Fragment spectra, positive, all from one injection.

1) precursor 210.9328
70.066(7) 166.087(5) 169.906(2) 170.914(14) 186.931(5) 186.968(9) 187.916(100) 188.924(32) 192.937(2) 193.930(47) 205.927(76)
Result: Likely inorganic or metal-containing ion. Estimated probability 0.80. Retention time: 26 s.

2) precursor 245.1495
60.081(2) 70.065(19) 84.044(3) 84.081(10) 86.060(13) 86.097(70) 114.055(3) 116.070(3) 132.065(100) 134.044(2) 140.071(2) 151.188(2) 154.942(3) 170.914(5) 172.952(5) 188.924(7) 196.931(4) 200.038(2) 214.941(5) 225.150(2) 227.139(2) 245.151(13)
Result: [M+H]+ of C11H20N2O4; a weak lead is CC(C)CC(N)C(=O)N1CC(O)CC1C(=O)O or something close to it. Estimated probability 0.67. Retention time: 26 s.
Annotated peaks: 70.065 C4H8N+ | 84.081 C5H10N+ | 86.060 C4H8NO+ | 86.097 C5H12N+ | 132.065 C5H10NO3+ | 245.151 C11H21N2O4+ (precursor)
Ranked candidates for C11H20N2O4 [M+H]+: CC(C)CC(N)C(=O)N1CC(O)CC1C(=O)O (0.67) | isoleucyl-hydroxyproline, CCC(C)C(N)C(=O)N1CC(O)CC1C(=O)O (0.13) | something else (0.20)

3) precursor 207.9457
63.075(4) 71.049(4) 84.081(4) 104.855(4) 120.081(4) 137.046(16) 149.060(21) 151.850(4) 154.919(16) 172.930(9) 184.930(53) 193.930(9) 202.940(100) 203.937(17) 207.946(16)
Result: Likely inorganic or metal-containing ion. Estimated probability 0.80. Retention time: 32 s.

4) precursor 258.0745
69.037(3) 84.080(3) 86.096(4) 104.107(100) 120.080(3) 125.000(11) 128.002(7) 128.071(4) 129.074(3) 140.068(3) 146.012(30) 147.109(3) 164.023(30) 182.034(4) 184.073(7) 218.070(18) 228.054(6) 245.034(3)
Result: Best ion formula, uncertain: C9H17KNO5+. Another ion of the same compound would help confirm this. Estimated probability 0.58. Retention time: 32 s.
Annotated peaks: 104.107 C5H14NO+ | 125.000 C4H6KO2+ | 146.012 C7H7KO+• | 184.073 C7H15KNO2+ (C2H2O3 lost)

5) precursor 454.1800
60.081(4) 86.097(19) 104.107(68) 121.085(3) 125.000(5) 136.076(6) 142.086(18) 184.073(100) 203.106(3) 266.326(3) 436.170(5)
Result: By mass alone: 142.086 C7H12NO2+, 136.076 C8H10NO+, 104.107 C5H14NO+, 86.097 C5H12N+. Often a marker: 104.107 (choline); isomers are possible. Candidate ion formulas, none certain: C24H28N3O4S+, score 0.46. Retention time: 28 s.

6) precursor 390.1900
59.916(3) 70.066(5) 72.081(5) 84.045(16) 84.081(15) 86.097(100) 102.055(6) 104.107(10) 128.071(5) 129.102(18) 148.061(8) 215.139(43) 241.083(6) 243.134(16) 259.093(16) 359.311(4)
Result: By mass alone: 129.102 C6H13N2O+, 104.107 C5H14NO+, 102.055 C4H8NO2+, 86.097 C5H12N+, 84.081 C5H10N+, 84.045 C4H6NO+, 70.066 C4H8N+. Often a marker: 86.097 (leucine or isoleucine immonium), 84.045 (glutamate or glutamine fragment); isomers are possible. Retention time: 28 s.

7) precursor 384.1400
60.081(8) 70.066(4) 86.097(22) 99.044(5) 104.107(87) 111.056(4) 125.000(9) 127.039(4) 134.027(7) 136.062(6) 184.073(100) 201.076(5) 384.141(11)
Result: A weak lead: LPC 6:2;O2, C14H26NO9P, [M+H]+. Estimated probability 0.69. Retention time: 24 s.
Annotated peaks: 60.081 C3H10N+ | 70.066 C4H8N+ | 86.097 C5H12N+ | 99.044 C5H7O2+ | 104.107 C5H14NO+ | 125.000 C2H6O4P+ | 184.073 C5H15NO4P+ | 201.076 C9H13O5+ | 384.141 C14H27NO9P+ (precursor)

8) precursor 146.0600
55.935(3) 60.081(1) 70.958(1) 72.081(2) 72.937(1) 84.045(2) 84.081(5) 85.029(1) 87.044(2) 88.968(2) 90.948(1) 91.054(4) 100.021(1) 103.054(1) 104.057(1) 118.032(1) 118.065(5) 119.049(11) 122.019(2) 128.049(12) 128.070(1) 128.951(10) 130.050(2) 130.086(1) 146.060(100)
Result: Ion formula C9H8NO+; adduct and structure open. May be an in-source fragment. Retention time: 29 s.

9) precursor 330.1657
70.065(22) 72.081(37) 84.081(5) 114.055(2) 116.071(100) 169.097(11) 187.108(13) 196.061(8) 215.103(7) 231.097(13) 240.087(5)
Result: Likely Val-Asp-Pro, CC(C)C(N)C(=O)NC(CC(=O)O)C(=O)N1CCCC1C(=O)O or a close isomer (C14H23N3O6, [M+H]+). Estimated probability 0.77. Retention time: 27 s.
Annotated peaks: 70.065 C4H8N+ | 72.081 C4H10N+ | 84.081 C5H10N+ | 116.071 C5H10NO2+ | 169.097 C8H13N2O2+ | 187.108 C8H15N2O3+ | 196.061 C9H10NO4+ | 215.103 C9H15N2O4+ | 240.087 C11H14NO5+ (C3H10N2O lost)
Ranked candidates for C14H23N3O6 [M+H]+: Val-Asp-Pro, CC(C)C(N)C(=O)NC(CC(=O)O)C(=O)N1CCCC1C(=O)O (0.77) | something else (0.23)

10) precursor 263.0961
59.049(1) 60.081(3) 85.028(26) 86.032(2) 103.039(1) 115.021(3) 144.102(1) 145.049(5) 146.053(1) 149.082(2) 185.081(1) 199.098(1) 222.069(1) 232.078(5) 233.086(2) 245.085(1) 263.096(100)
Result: Ion formula C12H15N4OS+; adduct and structure open. Retention time: 27 s.

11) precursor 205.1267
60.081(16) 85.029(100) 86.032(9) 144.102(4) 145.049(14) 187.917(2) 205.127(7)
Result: Ion formula C9H18NO4+; adduct and structure open. Likely class: Carboxylic acids and derivatives. What was isolated is the M+1 isotope of that ion. Estimated probability 0.98. Retention time: 24 s.

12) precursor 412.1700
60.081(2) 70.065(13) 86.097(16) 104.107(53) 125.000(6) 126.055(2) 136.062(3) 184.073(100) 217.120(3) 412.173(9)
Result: By mass alone: 104.107 C5H14NO+, 86.097 C5H12N+, 70.065 C4H8N+. Often a marker: 104.107 (choline); isomers are possible. Retention time: 25 s.

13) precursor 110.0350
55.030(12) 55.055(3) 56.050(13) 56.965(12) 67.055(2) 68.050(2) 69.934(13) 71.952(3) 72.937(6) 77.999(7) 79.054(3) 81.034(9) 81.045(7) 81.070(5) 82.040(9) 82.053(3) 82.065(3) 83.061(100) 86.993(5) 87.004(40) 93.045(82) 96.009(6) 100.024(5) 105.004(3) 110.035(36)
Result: Best ion formula, uncertain: C4H4N3O+. The call may need more than this one scan. Retention time: 27 s.

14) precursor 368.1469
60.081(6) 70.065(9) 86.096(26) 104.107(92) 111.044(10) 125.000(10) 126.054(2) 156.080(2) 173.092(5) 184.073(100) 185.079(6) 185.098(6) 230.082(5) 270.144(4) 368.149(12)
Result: Best ion formula, uncertain: C14H27NO8P+. Another ion of the same compound would help confirm this. Estimated probability 0.61. Retention time: 27 s.
Annotated peaks: 60.081 C3H10N+ | 70.065 C4H8N+ | 86.096 C5H12N+ | 104.107 C5H14NO+ | 111.044 C6H7O2+ | 125.000 C2H6O4P+ | 184.073 C5H15NO4P+ | 230.082 C13H12NO3+ | 368.149 C14H27NO8P+ (precursor)

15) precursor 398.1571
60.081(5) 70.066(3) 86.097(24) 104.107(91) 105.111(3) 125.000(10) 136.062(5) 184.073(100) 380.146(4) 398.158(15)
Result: A weak lead: LPC 7:2;O2, C15H28NO9P, [M+H]+. Estimated probability 0.52. Retention time: 24 s.
Annotated peaks: 60.081 C3H10N+ | 86.097 C5H12N+ | 104.107 C5H14NO+ | 125.000 C2H6O4P+ | 184.073 C5H15NO4P+ | 398.158 C15H29NO9P+ (precursor)

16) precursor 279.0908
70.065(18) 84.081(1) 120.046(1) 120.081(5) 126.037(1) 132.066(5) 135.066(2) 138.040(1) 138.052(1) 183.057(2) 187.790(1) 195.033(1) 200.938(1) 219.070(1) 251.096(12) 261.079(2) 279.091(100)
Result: Losses from the precursor: CO to 251.096. Candidate ion formulas, none certain: C12H15N4O2S+, score 0.67. Top candidate: [M+H]+ of C12H14N4O2S. Assuming C12H15N4O2S+: main product ions: 261.079 C12H13N4OS+, 251.096 C11H15N4OS+, 219.070 C10H11N4S+, 195.033 C7H7N4OS+, 135.066 C6H7N4+, 126.037 C6H8NS+, 120.081 C8H10N+, 84.081 C5H10N+, 70.065 C4H8N+. Retention time: 29 s.

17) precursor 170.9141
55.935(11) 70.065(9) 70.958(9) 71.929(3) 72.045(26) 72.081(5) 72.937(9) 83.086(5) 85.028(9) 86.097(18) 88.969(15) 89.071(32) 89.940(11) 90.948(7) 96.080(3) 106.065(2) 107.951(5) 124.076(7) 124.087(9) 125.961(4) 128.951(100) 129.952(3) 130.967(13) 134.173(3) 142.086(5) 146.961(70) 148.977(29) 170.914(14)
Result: Likely inorganic or metal-containing ion. Estimated probability 0.80. Retention time: 32 s.

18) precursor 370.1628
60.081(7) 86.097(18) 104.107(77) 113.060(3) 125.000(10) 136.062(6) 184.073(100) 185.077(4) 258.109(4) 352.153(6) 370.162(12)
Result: A weak lead: LPC 6:1;O, C14H28NO8P, [M+H]+. Estimated probability 0.86. Retention time: 25 s.
Annotated peaks: 60.081 C3H10N+ | 86.097 C5H12N+ | 104.107 C5H14NO+ | 125.000 C2H6O4P+ | 184.073 C5H15NO4P+ | 352.153 C14H27NO7P+ (H2O lost) | 370.162 C14H29NO8P+ (precursor)

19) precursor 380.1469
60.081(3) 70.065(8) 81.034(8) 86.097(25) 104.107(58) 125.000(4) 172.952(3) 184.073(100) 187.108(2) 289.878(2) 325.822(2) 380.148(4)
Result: By mass alone: 104.107 C5H14NO+, 86.097 C5H12N+, 81.034 C5H5O+, 70.065 C4H8N+. Often a marker: 104.107 (choline); isomers are possible. Candidate ion formulas, none certain: C20H23NNaO5+, score 0.42. Retention time: 25 s.

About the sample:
Sample origin: Mus musculus
Mass spectrometer: Q Exactive
Preparation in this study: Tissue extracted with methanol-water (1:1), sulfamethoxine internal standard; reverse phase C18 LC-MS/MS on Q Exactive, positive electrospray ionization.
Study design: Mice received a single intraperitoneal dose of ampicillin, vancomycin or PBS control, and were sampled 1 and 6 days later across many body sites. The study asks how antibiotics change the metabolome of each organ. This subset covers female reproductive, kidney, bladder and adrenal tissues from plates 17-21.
Sample: material: kidney; method: C18 reverse phase, positive ESI, Q Exactive; sex: female; extract: methanol-water (1:1)
Dataset: ABX 3D Mouse Plates 17-21
Tags: Antibiotics, mouse models
MassIVE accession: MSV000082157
